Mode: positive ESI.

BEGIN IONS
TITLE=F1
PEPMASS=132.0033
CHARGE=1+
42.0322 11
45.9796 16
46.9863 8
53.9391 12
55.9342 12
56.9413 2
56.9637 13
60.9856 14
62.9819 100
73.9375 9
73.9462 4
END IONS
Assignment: Reads as inorganic or metal-containing ion. Eluted at 0.9 min.

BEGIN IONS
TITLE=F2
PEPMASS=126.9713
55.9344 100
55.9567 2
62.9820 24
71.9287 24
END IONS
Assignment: Reads as inorganic or metal-containing ion. Eluted at 0.9 min.

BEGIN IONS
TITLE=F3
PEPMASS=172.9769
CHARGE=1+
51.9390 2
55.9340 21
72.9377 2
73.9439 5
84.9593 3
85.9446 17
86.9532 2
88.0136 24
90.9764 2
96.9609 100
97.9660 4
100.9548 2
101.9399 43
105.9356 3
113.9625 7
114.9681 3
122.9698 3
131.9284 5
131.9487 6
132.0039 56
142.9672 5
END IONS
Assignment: Reads as inorganic or metal-containing ion. Eluted at 0.9 min.

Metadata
Source: Aspergillus section Flavi
Acquired on: Agilent Quadrupole Time-of-Flight LC/MS
Sample metadata: time: 7 days; extract: isopropanol:ethyl acetate (1:3) with 1% formic acid; material: agar culture plugs; medium: Czapek yeast agar (CYA)
Dataset: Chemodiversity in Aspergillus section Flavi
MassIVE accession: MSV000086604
